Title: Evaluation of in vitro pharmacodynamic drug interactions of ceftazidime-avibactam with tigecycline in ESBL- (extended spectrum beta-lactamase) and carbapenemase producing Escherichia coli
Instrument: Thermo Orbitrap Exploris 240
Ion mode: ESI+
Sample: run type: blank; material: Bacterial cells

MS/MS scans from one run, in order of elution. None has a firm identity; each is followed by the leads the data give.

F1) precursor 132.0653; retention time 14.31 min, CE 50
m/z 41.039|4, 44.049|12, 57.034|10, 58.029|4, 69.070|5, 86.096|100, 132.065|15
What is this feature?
Composition C5H10NO3+; not identified further. Some main peaks are unassigned, so the spectrum may be mixed. The spectrum may be mixed.

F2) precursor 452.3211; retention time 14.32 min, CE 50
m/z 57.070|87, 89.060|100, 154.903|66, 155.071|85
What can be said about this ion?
[M+NH4]+ of C22H42O8; a weak lead is Bis[2-(2-butoxyethoxy)ethyl] hexandioate, CCCCOCCOCCOC(=O)CCCCC(=O)OCCOCCOCCCC or something close to it.
Chance of each structure for C22H42O8 [M+NH4]+: Bis[2-(2-butoxyethoxy)ethyl] hexandioate, CCCCOCCOCCOC(=O)CCCCC(=O)OCCOCCOCCCC (0.28); CCCCCCCCCCCC(=O)OCC(O)C1OCC(OCCO)C1OCCO (0.05); none of these (0.67)
Peaks: m/z 57.070 C4H9+; m/z 89.060 C4H9O2+; m/z 155.071 C8H11O3+

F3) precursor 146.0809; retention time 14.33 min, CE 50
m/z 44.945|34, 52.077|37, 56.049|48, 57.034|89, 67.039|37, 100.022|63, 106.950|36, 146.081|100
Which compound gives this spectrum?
Best ion formula, uncertain: C6H12NO3+.

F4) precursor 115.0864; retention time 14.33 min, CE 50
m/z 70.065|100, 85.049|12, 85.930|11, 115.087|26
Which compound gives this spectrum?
C5H11N2O+; most likely C5H10N2O as [M+H]+. No structure assigned.
Chance of each structure for C5H10N2O [M+H]+: prolinamide, NC(=O)C1CCCN1 (0.25); 3-aminopiperidin-2-one, NC1CCCNC1=O (0.04); none of these (0.71)
Peaks: m/z 70.065 C4H8N+ (CH3NO lost); m/z 115.087 C5H11N2O+ precursor

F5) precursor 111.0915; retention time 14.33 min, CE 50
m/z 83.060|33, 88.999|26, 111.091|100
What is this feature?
Composition C6H11N2+; not identified further. This scan alone may not settle the call. The spectrum may be mixed.
Peaks: m/z 83.060 C4H7N2+ (C2H4 lost); m/z 111.091 C6H11N2+ precursor

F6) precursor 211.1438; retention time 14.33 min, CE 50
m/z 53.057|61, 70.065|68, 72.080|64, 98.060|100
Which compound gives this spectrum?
C11H19N2O2+; most likely C11H18N2O2 as [M+H]+. No structure assigned. The spectrum may be mixed.
Chance of each structure for C11H18N2O2 [M+H]+: Cyclo(proline-leucine), CC(C)CC1NC(=O)C2CCCN2C1=O (0.26); none of these (0.74)
Peaks: m/z 70.065 C4H8N+; m/z 72.080 C4H10N+; m/z 98.060 C5H8NO+

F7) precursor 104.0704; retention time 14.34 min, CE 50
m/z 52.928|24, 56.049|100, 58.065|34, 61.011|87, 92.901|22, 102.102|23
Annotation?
Composition C4H10NO2+; not identified further. This scan alone may not settle the call.

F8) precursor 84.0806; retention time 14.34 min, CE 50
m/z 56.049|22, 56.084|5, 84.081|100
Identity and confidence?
Composition C5H10N+; not identified further. This scan alone may not settle the call.
Chance of each structure for C5H9N [M+H]+: Pentanenitrile, CCCCC#N (0.21); 1,2,3,6-Tetrahydropyridine, C1=CCNCC1 (0.03); none of these (0.76)
Peaks: m/z 56.049 C3H6N+ (C2H4 lost); m/z 84.081 C5H10N+ precursor

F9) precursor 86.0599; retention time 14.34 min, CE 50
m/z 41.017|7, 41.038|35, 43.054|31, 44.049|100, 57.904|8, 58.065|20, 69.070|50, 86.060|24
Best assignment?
C4H8NO+; most likely C4H7NO as [M+H]+. No structure assigned. The spectrum may be mixed.
Chance of each structure for C4H7NO [M+H]+: pyrrolidin-3-one, O=C1CCNC1 (0.10); 2-methylazetidin-3-one, CC1NCC1=O (0.03); none of these (0.87)
Peaks: m/z 41.038 C3H5+ (CH3NO lost); m/z 43.054 C3H7+ (HNCO lost); m/z 44.049 C2H6N+ (C2H2O lost); m/z 58.065 C3H8N+ (CO lost); m/z 86.060 C4H8NO+ precursor

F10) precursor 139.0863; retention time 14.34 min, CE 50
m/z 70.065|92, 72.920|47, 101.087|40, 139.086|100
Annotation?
C7H11N2O+; most likely C7H10N2O as [M+H]+. No structure assigned. The spectrum may be mixed.
Peaks: m/z 70.065 C4H8N+ (C3H3NO lost); m/z 139.086 C7H11N2O+ precursor

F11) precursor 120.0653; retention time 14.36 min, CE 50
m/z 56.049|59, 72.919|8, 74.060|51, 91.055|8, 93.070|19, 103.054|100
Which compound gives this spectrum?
Composition C4H10NO3+; not identified further.

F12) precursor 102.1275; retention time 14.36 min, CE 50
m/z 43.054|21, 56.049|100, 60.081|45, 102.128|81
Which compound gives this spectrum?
C6H16N+; most likely C6H15N as [M+H]+. No structure assigned.

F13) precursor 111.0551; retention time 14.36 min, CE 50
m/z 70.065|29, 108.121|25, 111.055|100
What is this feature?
Best ion formula, uncertain: C5H7N2O+. This scan alone may not settle the call.

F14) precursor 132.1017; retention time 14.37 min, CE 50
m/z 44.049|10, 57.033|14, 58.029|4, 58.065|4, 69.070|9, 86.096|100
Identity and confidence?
Likely Leucine, CC(C)CC(N)C(=O)O or a close isomer (C6H13NO2, [M+H]+). Likely class: Carboxylic acids and derivatives.
Chance of each structure for C6H13NO2 [M+H]+: Leucine, CC(C)CC(N)C(=O)O (0.83); none of these (0.17)
Peaks: m/z 44.049 C2H6N+ (C4H8O2 lost); m/z 57.033 C3H5O+ (C3H9NO lost); m/z 58.029 C2H4NO+ (C4H10O lost); m/z 58.065 C3H8N+ (C3H6O2 lost); m/z 69.070 C5H9+ (CH5NO2 lost); m/z 86.096 C5H12N+ (CH2O2 lost)

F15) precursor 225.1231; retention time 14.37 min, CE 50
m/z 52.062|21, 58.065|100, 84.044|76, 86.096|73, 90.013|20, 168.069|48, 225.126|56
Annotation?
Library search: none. No formula scored well. The spectrum may be mixed.

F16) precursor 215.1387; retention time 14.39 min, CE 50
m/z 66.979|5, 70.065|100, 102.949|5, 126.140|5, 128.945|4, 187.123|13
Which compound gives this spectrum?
Best ion formula, uncertain: C10H19N2O3+.
Peaks: m/z 70.065 C4H8N+

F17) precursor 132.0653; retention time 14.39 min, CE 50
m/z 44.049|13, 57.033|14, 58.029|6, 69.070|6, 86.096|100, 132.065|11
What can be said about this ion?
Composition C5H10NO3+; not identified further. Some main peaks are unassigned, so the spectrum may be mixed. The spectrum may be mixed.

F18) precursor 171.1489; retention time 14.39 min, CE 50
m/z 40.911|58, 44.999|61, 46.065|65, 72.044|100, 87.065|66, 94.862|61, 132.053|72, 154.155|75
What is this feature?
Composition C9H19N2O+; not identified further. This scan alone may not settle the call. Some main peaks are unassigned, so the spectrum may be mixed.

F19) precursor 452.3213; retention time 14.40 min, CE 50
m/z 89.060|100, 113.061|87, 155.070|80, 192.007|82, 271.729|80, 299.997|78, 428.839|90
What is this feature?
[M+NH4]+ of C22H42O8; a weak lead is Bis[2-(2-butoxyethoxy)ethyl] hexandioate, CCCCOCCOCCOC(=O)CCCCC(=O)OCCOCCOCCCC or something close to it. Some main peaks are unassigned, so the spectrum may be mixed.
